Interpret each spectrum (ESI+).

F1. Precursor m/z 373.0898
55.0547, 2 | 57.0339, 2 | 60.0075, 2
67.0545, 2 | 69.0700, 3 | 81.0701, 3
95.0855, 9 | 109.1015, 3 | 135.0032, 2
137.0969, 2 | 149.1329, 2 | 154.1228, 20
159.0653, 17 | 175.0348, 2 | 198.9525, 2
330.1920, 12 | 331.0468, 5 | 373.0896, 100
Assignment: Best ion formula, uncertain: C17H18NaO8+. A better scan would help confirm this. RT = 4.4 min

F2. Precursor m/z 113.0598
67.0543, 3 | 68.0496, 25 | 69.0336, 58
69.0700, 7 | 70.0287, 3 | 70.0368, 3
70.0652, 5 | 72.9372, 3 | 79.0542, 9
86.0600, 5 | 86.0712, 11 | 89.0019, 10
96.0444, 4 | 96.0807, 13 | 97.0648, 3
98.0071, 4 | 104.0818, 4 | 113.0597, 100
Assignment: Mass differences fit CO2 to 69.0700. The ion is C6H9O2+. A better scan would help confirm this. RT = 4.7 min

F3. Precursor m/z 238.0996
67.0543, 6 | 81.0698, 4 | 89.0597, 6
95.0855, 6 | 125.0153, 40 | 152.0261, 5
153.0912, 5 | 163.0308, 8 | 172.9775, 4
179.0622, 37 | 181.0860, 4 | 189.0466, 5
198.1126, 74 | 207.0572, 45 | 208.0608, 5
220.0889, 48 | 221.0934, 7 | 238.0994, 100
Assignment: Mass differences fit H2O to 220.0889, CH5N to 207.0572. Likely Ketamine, CNC1(c2ccccc2Cl)CCCCC1=O (C13H16ClNO, [M+H]+). Estimated probability 0.83. RT = 4.7 min.
Structure candidates for C13H16ClNO [M+H]+, most likely first: Ketamine, CNC1(c2ccccc2Cl)CCCCC1=O, p=83% | 1-(2-Chloro-N-methylbenzimidoyl)cyclopentanol, CN=C(c1ccccc1Cl)C1(O)CCCC1, p=5% | 1-(2-chlorophenyl)-2-methyliminocyclohexan-1-ol, CN=C1CCCCC1(O)c1ccccc1Cl, p=4% | not listed, p=8%

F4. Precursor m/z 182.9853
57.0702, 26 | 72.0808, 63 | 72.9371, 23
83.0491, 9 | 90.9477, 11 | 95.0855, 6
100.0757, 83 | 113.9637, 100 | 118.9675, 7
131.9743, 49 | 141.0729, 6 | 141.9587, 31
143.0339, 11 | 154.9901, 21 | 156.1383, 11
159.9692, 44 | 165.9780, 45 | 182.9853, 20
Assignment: Probably not a sample metabolite as such: iron adduct ion, FeC5H7N2O2+. Estimated probability 0.82. RT = 4.5 min

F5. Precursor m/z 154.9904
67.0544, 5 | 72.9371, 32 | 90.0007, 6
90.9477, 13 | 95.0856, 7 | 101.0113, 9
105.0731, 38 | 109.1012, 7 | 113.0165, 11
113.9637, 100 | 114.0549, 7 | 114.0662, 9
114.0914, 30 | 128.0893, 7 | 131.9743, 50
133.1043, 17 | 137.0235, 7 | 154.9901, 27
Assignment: Probably not a sample metabolite as such: iron adduct ion, FeC4H7N2O+. Estimated probability 0.96. RT = 4.7 min

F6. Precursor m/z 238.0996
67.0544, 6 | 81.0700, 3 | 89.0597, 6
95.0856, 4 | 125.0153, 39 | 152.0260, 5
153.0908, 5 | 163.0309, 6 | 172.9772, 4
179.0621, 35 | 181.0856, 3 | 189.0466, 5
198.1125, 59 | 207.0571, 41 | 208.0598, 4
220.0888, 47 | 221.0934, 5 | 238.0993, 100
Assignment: Mass differences fit H2O to 220.0888, CH5N to 207.0571. Main product ions: 220.0888 C13H15ClN+, 207.0571 C12H12ClO+. Likely Ketamine, CNC1(c2ccccc2Cl)CCCCC1=O (C13H16ClNO, [M+H]+). Estimated probability 0.83. RT = 4.6 min.
Structure candidates for C13H16ClNO [M+H]+, most likely first: Ketamine, CNC1(c2ccccc2Cl)CCCCC1=O, p=83% | 1-(2-Chloro-N-methylbenzimidoyl)cyclopentanol, CN=C(c1ccccc1Cl)C1(O)CCCC1, p=5% | 1-(2-chlorophenyl)-2-methyliminocyclohexan-1-ol, CN=C1CCCCC1(O)c1ccccc1Cl, p=4% | not listed, p=8%

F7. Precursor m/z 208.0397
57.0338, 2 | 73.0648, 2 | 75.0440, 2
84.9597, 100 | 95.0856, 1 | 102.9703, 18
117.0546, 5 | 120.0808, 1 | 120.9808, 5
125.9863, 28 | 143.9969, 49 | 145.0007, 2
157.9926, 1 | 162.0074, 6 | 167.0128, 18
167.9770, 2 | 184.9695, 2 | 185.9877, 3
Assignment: Probably not a sample metabolite as such: calcium adduct ion, CaC7H10N3O2+. Estimated probability 0.63. RT = 4.7 min

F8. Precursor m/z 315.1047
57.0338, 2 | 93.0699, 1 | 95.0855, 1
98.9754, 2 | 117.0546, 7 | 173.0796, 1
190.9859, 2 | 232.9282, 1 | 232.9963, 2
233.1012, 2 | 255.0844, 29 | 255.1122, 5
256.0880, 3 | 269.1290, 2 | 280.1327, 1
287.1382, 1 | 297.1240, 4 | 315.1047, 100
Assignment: Mass differences fit C2H4O2 to 255.0844. C12H20NaO8+; most likely C12H20O8 as [M+Na]+. No structure assigned. A better scan would help confirm this. Estimated probability 0.92. RT = 4.6 min.
Structure candidates for C12H20O8 [M+Na]+, most likely first: CC(=O)OCC(COCC(CO)OC(C)=O)OC(C)=O, p=10% | [3-(2,3-diacetyloxypropoxy)-2-hydroxypropyl] acetate, CC(=O)OCC(O)COCC(COC(C)=O)OC(C)=O, p=7% | [2-(2,3-diacetyloxypropoxy)-3-hydroxypropyl] acetate, CC(=O)OCC(CO)OCC(COC(C)=O)OC(C)=O, p=3% | not listed, p=80%

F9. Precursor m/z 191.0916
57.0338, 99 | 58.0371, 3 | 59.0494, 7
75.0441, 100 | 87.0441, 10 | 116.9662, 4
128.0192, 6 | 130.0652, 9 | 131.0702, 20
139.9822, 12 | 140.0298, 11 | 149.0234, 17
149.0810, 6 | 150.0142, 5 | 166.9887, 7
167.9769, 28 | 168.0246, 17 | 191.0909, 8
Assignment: Mass differences fit C2H4O2 to 131.0702. Peaks explained: 149.0810 C6H13O4+, 131.0702 C6H11O3+, 87.0441 C4H7O2+, 75.0441 C3H7O2+, 59.0494 C3H7O+, 57.0338 C3H5O+. C8H15O5+; most likely C8H14O5 as [M+H]+. No structure assigned. Estimated probability 0.78. RT = 4.6 min

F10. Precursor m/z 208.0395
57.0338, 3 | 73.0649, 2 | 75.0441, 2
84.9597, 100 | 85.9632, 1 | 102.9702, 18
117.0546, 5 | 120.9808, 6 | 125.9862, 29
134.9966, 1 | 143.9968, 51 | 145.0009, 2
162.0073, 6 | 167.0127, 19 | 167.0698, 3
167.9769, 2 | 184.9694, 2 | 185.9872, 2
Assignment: Probably not a sample metabolite as such: calcium adduct ion, CaC7H10N3O2+. Estimated probability 0.63. RT = 4.6 min

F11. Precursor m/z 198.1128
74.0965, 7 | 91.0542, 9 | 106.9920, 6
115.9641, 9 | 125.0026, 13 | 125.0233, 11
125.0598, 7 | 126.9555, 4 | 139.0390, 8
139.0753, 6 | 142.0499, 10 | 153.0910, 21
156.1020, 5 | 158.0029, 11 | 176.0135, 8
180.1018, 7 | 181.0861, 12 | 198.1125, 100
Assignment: Mass differences fit NH3 to 181.0861, CH3NO to 153.0910, C4H8 to 142.0499, C3H9N to 139.0390. Best ion formula, uncertain: C10H16NO3+. Estimated probability 0.76. RT = 4.7 min

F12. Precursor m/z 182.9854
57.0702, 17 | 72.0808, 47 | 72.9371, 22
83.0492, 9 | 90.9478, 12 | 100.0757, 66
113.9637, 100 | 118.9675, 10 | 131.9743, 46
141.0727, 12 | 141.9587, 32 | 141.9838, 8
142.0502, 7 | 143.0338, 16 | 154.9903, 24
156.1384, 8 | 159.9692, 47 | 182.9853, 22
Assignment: Probably not a sample metabolite as such: iron adduct ion, FeC5H7N2O2+. Estimated probability 0.82. RT = 4.6 min

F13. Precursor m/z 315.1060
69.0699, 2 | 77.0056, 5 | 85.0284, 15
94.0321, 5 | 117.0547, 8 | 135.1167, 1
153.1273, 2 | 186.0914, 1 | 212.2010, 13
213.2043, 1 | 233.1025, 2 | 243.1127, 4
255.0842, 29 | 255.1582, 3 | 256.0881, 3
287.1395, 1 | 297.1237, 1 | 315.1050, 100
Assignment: Mass differences fit C2H4O2 to 255.0842. Main product ions: 255.0842 C10H16NaO6+, 85.0284 C4H5O2+. Best ion formula, uncertain: C12H20NaO8+. Estimated probability 0.72. RT = 4.7 min

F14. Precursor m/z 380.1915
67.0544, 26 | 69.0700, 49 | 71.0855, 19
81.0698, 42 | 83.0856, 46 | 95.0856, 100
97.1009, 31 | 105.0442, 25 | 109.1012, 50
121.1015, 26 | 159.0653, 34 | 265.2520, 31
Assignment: Main product ions: 159.0653 C7H11O4+, 109.1012 C8H13+, 95.0856 C7H11+, 83.0856 C6H11+, 81.0698 C6H9+, 69.0700 C5H9+. Best ion formula, uncertain: C16H30NO9+. Estimated probability 0.69. RT = 4.5 min

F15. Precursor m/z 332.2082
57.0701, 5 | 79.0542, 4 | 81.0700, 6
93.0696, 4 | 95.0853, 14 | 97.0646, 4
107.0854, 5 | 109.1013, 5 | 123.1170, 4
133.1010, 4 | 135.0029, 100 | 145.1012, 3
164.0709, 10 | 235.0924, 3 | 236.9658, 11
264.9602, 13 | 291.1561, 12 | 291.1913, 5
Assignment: Fragments with one fitting formula: 95.0853 C7H11+, 81.0700 C6H9+, 57.0701 C4H9+. RT = 4.6 min

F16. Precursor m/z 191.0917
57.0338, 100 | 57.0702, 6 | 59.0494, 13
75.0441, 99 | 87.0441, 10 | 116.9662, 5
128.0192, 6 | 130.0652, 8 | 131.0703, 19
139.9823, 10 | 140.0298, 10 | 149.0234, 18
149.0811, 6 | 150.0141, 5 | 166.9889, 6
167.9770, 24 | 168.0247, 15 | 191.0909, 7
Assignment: Mass differences fit C2H4O2 to 131.0703, C5H8O4 to 59.0494. Fragment formulas: 131.0703 C6H11O3+, 87.0441 C4H7O2+, 75.0441 C3H7O2+, 59.0494 C3H7O+, 57.0702 C4H9+, 57.0338 C3H5O+. C8H15O5+; most likely C8H14O5 as [M+H]+. No structure assigned. Estimated probability 0.78. RT = 4.7 min

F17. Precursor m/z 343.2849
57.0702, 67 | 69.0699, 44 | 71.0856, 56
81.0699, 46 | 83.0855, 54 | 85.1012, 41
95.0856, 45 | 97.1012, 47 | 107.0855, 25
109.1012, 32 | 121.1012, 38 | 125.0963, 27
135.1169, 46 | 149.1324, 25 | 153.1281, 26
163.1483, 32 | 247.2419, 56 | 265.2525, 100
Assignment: Peaks explained: 265.2525 C18H33O+, 71.0856 C5H11+, 57.0702 C4H9+. [M+H]+ of C20H38O4; a weak lead is 9-acetyloxyoctadecanoic acid, CCCCCCCCCC(CCCCCCCC(=O)O)OC(C)=O or something close to it. Estimated probability 0.52. RT = 4.6 min.
Structure candidates for C20H38O4 [M+H]+, most likely first: 9-acetyloxyoctadecanoic acid, CCCCCCCCCC(CCCCCCCC(=O)O)OC(C)=O, p=5% | 12-acetyloxyoctadecanoic acid, CCCCCCC(CCCCCCCCCCC(=O)O)OC(C)=O, p=5% | 8-acetyloxyoctadecanoic acid, CCCCCCCCCCC(CCCCCCC(=O)O)OC(C)=O, p=5% | 10-acetyloxyoctadecanoic acid, CCCCCCCCC(CCCCCCCCC(=O)O)OC(C)=O, p=3% | not listed, p=82%

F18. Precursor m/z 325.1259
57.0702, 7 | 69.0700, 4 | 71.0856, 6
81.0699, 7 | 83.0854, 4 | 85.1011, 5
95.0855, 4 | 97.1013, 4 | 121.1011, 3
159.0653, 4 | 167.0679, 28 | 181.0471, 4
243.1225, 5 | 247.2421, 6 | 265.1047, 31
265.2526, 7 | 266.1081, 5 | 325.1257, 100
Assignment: Mass differences fit C2H4O2 to 265.1047. Assigned ions: 265.1047 C12H18NaO5+, 167.0679 C7H12NaO3+, 81.0699 C6H9+, 57.0702 C4H9+. Best ion formula, uncertain: C14H22NaO7+. Estimated probability 0.68. RT = 4.8 min

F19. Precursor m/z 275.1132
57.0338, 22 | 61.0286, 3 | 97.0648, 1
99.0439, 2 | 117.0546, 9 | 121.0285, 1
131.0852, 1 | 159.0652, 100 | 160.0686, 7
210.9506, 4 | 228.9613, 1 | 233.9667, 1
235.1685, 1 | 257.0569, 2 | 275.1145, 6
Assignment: Best ion formula, uncertain: C12H19O7+. Possibly formed in the source. Estimated probability 0.90. RT = 4.7 min

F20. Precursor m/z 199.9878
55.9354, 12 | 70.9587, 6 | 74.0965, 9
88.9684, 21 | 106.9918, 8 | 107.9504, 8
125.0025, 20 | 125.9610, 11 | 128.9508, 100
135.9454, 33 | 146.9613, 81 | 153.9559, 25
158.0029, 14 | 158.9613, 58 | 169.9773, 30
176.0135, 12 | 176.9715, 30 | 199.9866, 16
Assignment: Reads as inorganic or metal-containing ion. Estimated probability 0.80. RT = 4.6 min

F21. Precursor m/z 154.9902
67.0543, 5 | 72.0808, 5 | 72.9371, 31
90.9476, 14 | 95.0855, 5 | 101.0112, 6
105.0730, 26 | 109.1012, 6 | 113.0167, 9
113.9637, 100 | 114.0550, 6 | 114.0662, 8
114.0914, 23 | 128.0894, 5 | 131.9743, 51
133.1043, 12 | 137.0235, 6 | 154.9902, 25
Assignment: Probably not a sample metabolite as such: iron adduct ion, FeC4H7N2O+. Estimated probability 0.96. RT = 4.5 min

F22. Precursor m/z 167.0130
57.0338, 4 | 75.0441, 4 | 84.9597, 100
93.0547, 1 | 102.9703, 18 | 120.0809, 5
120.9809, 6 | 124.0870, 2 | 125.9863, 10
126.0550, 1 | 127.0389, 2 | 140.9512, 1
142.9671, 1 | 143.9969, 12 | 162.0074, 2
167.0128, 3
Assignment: Reads as inorganic or metal-containing ion. Estimated probability 0.80. RT = 4.7 min

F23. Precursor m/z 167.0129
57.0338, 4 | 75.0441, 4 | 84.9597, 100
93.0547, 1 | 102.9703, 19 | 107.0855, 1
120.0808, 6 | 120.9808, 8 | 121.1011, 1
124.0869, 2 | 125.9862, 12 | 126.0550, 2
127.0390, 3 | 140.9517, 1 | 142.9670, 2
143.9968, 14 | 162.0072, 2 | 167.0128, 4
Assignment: Reads as inorganic or metal-containing ion. Estimated probability 0.80. RT = 4.8 min

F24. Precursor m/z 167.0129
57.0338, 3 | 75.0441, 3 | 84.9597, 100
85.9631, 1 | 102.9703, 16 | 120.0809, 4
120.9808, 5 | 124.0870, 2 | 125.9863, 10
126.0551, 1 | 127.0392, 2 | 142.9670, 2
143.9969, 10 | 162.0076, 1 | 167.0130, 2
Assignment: Reads as inorganic or metal-containing ion. Estimated probability 0.80. RT = 4.4 min

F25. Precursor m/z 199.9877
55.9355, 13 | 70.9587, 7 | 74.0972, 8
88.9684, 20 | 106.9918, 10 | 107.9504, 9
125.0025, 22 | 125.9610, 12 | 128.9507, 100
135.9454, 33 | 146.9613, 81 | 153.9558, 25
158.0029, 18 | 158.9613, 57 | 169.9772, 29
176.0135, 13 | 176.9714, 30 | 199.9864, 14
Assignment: Reads as inorganic or metal-containing ion. Estimated probability 0.80. RT = 4.5 min

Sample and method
Instrument: Q Exactive
Study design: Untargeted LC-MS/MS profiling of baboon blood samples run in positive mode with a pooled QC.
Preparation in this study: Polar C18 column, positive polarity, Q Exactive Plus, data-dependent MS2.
Sample metadata: method: Polar C18, positive polarity, Q Exactive Plus, ddMS2; run type: pooled QC
Dataset: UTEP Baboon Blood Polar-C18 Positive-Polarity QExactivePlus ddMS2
